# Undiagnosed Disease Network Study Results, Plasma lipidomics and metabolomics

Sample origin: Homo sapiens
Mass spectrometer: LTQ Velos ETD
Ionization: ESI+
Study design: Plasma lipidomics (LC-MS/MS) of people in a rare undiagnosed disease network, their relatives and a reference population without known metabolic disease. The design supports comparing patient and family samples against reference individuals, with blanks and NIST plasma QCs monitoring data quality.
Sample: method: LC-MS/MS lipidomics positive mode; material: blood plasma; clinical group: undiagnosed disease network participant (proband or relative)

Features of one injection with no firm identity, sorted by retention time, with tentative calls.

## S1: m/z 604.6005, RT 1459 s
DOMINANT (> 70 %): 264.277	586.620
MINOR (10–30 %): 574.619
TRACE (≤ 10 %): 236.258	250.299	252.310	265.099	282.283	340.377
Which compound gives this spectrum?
The ion is C40H78NO2+. This scan alone may not settle the call. Much of the strong signal is not assigned to this ion.

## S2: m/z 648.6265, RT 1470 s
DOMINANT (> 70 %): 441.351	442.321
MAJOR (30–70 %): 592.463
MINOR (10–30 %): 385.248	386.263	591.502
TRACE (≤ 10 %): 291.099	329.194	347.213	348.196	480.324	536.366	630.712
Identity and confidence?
The ion is C42H82NO3+. This scan alone may not settle the call.

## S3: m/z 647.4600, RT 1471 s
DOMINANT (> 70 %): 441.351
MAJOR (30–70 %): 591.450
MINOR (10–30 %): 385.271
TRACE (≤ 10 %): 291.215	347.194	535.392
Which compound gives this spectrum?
Tentatively Irgafos 168, CC(C)(C)c1ccc(OP(Oc2ccc(C(C)(C)C)cc2C(C)(C)C)Oc2ccc(C(C)(C)C)cc2C(C)(C)C)c(C(C)(C)C)c1 (C42H63O3P, [M+H]+). This scan alone may not settle the call. Estimated probability 0.65.
Ranked candidates for C42H63O3P [M+H]+: Irgafos 168, CC(C)(C)c1ccc(OP(Oc2ccc(C(C)(C)C)cc2C(C)(C)C)Oc2ccc(C(C)(C)C)cc2C(C)(C)C)c(C(C)(C)C)c1 (0.65); tris(2,5-dibutylphenyl) phosphite, CCCCc1ccc(CCCC)c(OP(Oc2cc(CCCC)ccc2CCCC)Oc2cc(CCCC)ccc2CCCC)c1 (0.03); not listed (0.32)

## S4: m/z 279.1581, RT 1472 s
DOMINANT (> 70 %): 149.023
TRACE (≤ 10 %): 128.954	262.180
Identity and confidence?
C16H23O4+; most likely C16H22O4 as [M+H]+. No structure assigned. Class: Benzene and substituted derivatives. Estimated probability 0.98.
Ranked candidates for C16H22O4 [M+H]+: Dibutyl phthalate, CCCCOC(=O)c1ccccc1C(=O)OCCCC (0.30); Diisobutyl phthalate, CC(C)COC(=O)c1ccccc1C(=O)OCC(C)C (0.11); MEHP, CCCCC(CC)COC(=O)c1ccccc1C(=O)O (0.07); Octyl hydrogen phthalate, CCCCCCCCOC(=O)c1ccccc1C(=O)O (0.05); not listed (0.47)
Annotated peaks: 149.023 = C8H5O3+

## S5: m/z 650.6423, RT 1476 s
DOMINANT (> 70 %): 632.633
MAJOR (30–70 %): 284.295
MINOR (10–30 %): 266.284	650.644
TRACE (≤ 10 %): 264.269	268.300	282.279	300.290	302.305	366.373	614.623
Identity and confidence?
A weak lead: Cer 42:1;O2, C42H83NO3, [M+H]+. Estimated probability 0.67.
Annotated peaks: 266.284 = C18H36N+; 284.295 = C18H38NO+; 300.290 = C18H38NO2+; 302.305 = C18H40NO2+; 614.623 = C42H80NO+ (2 H2O lost); 632.633 = C42H82NO2+ (H2O lost); 650.644 = C42H84NO3+ (precursor)

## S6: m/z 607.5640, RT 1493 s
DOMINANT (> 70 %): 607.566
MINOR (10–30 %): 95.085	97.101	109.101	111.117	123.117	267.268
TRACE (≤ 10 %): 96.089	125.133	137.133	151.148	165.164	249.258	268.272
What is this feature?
The ion is C39H75O4+. Class: Glycerolipids. Estimated probability 1.00.
Annotated peaks: 95.085 = C7H11+; 97.101 = C7H13+; 109.101 = C8H13+; 111.117 = C8H15+; 123.117 = C9H15+; 125.133 = C9H17+; 137.133 = C10H17+; 151.148 = C11H19+; 165.164 = C12H21+; 249.258 = C18H33+; 267.268 = C18H35O+; 607.566 = C39H75O4+ (precursor)

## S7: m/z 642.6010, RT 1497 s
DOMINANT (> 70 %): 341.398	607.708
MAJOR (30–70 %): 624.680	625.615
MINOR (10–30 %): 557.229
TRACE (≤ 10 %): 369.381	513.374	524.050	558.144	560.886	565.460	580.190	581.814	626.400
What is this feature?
Tentative composition C39H80NO5+. Much of the strong signal is not assigned to this ion.

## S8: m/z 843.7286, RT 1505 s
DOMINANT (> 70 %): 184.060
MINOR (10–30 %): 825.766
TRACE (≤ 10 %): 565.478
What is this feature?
Tentative composition C49H100N2O6P+. This scan alone may not settle the call.

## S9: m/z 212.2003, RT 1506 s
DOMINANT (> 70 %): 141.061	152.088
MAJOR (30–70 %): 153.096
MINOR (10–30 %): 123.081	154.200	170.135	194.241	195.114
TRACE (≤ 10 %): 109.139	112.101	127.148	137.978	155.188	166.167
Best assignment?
Tentative composition C13H26NO+. Much of the strong signal is not assigned to this ion.

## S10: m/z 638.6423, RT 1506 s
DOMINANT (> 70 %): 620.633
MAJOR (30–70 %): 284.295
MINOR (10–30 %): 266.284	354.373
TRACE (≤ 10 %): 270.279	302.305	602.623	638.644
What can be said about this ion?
Probably Cer 41:0;O2, C41H83NO3, as [M+H]+. Estimated probability 0.82.
Annotated peaks: 266.284 = C18H36N+; 284.295 = C18H38NO+; 302.305 = C18H40NO2+; 354.373 = C23H48NO+; 602.623 = C41H80NO+ (2 H2O lost); 620.633 = C41H82NO2+ (H2O lost); 638.644 = C41H84NO3+ (precursor)

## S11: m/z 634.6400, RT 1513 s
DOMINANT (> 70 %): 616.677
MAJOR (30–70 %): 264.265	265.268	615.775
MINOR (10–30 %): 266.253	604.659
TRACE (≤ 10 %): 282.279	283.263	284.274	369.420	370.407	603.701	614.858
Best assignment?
Tentative composition C42H82NO2+. The selected precursor is its M+2 isotope peak.

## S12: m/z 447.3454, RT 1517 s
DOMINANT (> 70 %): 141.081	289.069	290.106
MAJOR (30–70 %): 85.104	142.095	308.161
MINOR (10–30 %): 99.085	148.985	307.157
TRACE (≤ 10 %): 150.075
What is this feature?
Tentative composition C28H47O4+. This scan alone may not settle the call. Much of the strong signal is not assigned to this ion.

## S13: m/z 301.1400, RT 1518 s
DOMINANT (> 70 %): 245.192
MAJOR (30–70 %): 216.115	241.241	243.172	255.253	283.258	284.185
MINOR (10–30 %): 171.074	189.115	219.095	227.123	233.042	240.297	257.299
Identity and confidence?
Tentative composition C16H22NaO4+. This scan alone may not settle the call. Much of the strong signal is not assigned to this ion.

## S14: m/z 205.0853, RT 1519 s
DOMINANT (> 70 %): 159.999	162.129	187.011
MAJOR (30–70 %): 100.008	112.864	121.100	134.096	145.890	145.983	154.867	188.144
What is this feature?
The ion is C12H13O3+. This scan alone may not settle the call.

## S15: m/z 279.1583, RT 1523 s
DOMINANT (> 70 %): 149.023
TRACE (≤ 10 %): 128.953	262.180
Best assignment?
C16H23O4+; most likely C16H22O4 as [M+H]+. No structure assigned. Class: Benzene and substituted derivatives. Estimated probability 0.98.
Ranked candidates for C16H22O4 [M+H]+: Dibutyl phthalate, CCCCOC(=O)c1ccccc1C(=O)OCCCC (0.30); Diisobutyl phthalate, CC(C)COC(=O)c1ccccc1C(=O)OCC(C)C (0.11); MEHP, CCCCC(CC)COC(=O)c1ccccc1C(=O)O (0.07); Octyl hydrogen phthalate, CCCCCCCCOC(=O)c1ccccc1C(=O)O (0.05); not listed (0.47)
Annotated peaks: 149.023 = C8H5O3+
